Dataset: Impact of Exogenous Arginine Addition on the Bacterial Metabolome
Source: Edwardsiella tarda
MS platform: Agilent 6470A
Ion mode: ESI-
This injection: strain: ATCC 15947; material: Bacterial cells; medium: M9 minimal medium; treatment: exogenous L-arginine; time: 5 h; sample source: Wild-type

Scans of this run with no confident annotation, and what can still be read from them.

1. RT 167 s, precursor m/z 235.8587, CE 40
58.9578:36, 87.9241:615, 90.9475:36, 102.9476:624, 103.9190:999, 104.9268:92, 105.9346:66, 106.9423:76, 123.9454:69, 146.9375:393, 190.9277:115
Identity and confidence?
Likely inorganic or metal-containing ion. (p = 0.80) The spectrum may be mixed.

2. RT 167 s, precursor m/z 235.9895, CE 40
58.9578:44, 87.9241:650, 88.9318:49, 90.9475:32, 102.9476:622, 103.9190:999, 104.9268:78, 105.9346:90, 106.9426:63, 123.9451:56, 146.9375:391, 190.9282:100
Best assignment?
Likely inorganic or metal-containing ion. (p = 0.80) The spectrum may be mixed.

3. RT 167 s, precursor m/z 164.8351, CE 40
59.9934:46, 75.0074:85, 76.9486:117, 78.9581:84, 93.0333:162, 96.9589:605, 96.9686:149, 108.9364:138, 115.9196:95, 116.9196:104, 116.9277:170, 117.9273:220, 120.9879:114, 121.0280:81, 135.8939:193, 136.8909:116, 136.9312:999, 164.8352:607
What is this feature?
Likely inorganic or metal-containing ion. (p = 0.80) The spectrum may be mixed.

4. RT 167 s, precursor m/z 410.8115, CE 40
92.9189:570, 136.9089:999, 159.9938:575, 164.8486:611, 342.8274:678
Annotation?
Likely inorganic or metal-containing ion. (p = 0.80)

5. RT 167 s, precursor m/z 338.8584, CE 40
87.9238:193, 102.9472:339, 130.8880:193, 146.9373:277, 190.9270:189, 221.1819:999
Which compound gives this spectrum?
Likely inorganic or metal-containing ion. (p = 0.65) The spectrum may be mixed.

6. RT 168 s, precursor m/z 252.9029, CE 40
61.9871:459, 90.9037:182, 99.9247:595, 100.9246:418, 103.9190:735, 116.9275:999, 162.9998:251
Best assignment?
Likely inorganic or metal-containing ion. (p = 0.80) The spectrum may be mixed.

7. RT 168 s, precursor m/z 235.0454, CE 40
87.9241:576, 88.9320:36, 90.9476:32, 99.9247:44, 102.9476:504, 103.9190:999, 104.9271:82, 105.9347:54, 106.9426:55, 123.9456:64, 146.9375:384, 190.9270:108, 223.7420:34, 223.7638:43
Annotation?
Likely inorganic or metal-containing ion. (p = 0.80) The spectrum may be mixed.

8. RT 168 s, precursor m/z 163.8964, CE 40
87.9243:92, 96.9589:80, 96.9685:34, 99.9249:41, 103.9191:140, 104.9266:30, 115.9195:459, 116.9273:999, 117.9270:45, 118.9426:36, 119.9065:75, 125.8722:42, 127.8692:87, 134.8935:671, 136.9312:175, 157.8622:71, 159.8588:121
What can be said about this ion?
Likely inorganic or metal-containing ion. (p = 0.80)

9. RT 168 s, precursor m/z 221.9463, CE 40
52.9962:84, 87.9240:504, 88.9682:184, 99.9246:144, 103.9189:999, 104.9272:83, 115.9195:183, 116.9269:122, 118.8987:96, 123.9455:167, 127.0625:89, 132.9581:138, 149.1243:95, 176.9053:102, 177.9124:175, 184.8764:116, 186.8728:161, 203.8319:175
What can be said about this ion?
Likely inorganic or metal-containing ion. (p = 0.80)

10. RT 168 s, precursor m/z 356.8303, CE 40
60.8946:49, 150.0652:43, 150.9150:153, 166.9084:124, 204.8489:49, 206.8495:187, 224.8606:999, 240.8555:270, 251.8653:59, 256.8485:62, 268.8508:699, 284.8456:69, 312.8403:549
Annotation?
Likely inorganic or metal-containing ion. (p = 0.80)

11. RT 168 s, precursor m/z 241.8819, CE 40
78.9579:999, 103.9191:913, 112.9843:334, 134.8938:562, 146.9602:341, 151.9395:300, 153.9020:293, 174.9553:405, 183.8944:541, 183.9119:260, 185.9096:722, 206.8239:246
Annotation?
Likely inorganic or metal-containing ion. (p = 0.80) The spectrum may be mixed.

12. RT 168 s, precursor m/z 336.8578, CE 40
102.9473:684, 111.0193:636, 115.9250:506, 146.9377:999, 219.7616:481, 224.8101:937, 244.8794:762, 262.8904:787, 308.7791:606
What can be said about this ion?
Likely inorganic or metal-containing ion. (p = 0.65) The spectrum may be mixed.

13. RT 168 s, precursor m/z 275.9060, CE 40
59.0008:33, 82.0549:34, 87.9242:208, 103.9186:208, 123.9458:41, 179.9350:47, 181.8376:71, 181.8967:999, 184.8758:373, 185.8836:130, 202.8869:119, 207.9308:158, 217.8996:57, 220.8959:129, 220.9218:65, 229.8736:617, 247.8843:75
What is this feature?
Likely inorganic or metal-containing ion. (p = 0.80) The spectrum may be mixed.

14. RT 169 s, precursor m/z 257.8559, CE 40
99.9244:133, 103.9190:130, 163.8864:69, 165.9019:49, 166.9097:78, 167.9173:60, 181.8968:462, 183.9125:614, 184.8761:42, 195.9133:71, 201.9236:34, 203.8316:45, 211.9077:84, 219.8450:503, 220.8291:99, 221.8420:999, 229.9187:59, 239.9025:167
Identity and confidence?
Likely inorganic or metal-containing ion. (p = 0.80) The spectrum may be mixed.

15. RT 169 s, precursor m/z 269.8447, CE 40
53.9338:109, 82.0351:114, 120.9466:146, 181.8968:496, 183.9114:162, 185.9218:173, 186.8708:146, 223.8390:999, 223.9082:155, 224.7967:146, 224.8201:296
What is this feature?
Likely inorganic or metal-containing ion. (p = 0.80) The spectrum may be mixed.

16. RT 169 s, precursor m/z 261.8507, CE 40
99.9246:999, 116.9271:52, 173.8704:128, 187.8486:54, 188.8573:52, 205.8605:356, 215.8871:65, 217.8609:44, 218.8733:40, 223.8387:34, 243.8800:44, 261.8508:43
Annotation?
Likely inorganic or metal-containing ion. (p = 0.80)

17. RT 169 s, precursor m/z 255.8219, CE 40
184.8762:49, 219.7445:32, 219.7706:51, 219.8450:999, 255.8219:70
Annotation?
Likely inorganic or metal-containing ion. (p = 0.80)

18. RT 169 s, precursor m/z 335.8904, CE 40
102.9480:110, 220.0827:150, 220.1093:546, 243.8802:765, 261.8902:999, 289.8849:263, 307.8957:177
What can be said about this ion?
Likely inorganic or metal-containing ion. (p = 0.80)

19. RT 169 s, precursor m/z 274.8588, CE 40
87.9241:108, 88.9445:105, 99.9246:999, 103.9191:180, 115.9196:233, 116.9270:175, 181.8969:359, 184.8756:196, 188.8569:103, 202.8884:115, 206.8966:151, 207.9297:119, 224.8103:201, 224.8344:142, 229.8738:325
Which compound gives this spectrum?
Likely inorganic or metal-containing ion. (p = 0.80)

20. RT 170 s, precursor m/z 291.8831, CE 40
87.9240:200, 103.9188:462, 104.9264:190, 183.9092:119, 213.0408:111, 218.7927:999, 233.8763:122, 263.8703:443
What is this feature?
Likely inorganic or metal-containing ion. (p = 0.65)

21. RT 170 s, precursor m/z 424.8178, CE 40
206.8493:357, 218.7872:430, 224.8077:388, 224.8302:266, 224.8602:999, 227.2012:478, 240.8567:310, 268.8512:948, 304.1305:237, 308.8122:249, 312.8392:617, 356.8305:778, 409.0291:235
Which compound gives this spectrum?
Likely inorganic or metal-containing ion. (p = 0.80)

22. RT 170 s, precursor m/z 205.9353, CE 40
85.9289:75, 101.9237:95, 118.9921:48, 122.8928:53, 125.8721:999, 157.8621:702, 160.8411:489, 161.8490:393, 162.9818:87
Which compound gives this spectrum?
Likely inorganic or metal-containing ion. (p = 0.80) The spectrum may be mixed.

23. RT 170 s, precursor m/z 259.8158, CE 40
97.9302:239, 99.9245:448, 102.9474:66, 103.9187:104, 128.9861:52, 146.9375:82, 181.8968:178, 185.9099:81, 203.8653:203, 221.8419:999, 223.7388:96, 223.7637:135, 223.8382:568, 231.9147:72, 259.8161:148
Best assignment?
Likely inorganic or metal-containing ion. (p = 0.80) The spectrum may be mixed.

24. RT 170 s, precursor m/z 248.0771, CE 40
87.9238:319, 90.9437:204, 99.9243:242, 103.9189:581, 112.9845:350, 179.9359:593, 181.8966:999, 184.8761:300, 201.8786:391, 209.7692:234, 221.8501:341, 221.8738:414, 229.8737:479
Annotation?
Likely inorganic or metal-containing ion. (p = 0.80) The spectrum may be mixed.

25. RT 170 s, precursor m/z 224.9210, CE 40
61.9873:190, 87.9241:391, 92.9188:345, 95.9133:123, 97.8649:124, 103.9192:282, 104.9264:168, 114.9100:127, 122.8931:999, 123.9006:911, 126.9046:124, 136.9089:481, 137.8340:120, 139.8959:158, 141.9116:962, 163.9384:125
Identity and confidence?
Likely inorganic or metal-containing ion. (p = 0.80) The spectrum may be mixed.
